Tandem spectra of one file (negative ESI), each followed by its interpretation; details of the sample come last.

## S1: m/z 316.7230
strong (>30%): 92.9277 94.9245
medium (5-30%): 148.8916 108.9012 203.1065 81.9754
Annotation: Reads as inorganic or metal-containing ion. (p = 0.80). tR 0.8 min. CE 35.

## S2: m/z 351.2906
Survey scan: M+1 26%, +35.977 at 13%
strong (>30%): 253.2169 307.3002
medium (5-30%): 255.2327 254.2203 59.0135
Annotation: C22H39O3-; most likely C22H40O3 as [M-H]-. No structure assigned. A better scan would help confirm this. (p = 0.91). tR 1.0 min. CE 35.
Assigned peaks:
- 59.0135 C2H3O2-
- 253.2169 C16H29O2- loss of C6H10O
- 255.2327 C16H31O2- loss of C6H8O
- 307.3002 C21H39O- loss of CO2

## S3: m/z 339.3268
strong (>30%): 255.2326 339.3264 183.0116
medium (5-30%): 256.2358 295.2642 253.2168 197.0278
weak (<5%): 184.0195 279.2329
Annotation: C22H43O2-; most likely C22H44O2 as [M-H]-. No structure assigned. (p = 0.86) The spectrum may be mixed. tR 1.0 min. CE 35.
Assigned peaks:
- 253.2168 C16H29O2- loss of C6H14
- 255.2326 C16H31O2- loss of C6H12
- 295.2642 C19H35O2- loss of C3H8
- 339.3264 precursor

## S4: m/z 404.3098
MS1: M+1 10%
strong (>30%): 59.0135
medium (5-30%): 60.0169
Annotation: Best ion formula, uncertain: C22H43O6-. What was isolated is the M+1 isotope of that ion. (p = 0.84). tR 1.1 min. CE 35.

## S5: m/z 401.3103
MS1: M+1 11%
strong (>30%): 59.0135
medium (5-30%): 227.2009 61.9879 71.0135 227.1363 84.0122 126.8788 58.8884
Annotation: Ion formula C22H42NO5-; adduct and structure open. What was isolated is the M+1 isotope of that ion. (p = 0.97). tR 1.1 min. CE 35.

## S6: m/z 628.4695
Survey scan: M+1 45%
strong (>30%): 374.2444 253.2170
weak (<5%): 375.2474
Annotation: Candidate ion formulas, none certain: C37H62N3O5-, score 0.52. If right, neutral C37H63N3O5, [M-H]-. Assuming C37H62N3O5-: main product ions: 374.2444 C21H32N3O3-, 253.2170 C16H29O2-. tR 1.1 min. CE 35.

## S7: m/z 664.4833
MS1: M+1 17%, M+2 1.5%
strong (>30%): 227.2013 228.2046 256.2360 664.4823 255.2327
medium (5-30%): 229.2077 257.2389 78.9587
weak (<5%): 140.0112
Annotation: Best ion formula, uncertain: C35H69NO8P-. What was isolated is the M+2 isotope of that ion. tR 1.3 min. CE 35.

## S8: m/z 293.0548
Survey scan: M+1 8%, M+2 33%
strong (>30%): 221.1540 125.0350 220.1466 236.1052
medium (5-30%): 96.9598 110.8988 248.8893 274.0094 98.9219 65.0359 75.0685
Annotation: Best ion formula, uncertain: C10H14ClN2O6-. A better scan would help confirm this. Much of the strong signal is not assigned to this ion. tR 1.5 min. CE 35.

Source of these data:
Organism: Vibrio cholerae
Mass spectrometer: Thermo Fusion Orbitrap
Run details: strain: N16961 background; material: bacterial cells; method: hilic neg
Title: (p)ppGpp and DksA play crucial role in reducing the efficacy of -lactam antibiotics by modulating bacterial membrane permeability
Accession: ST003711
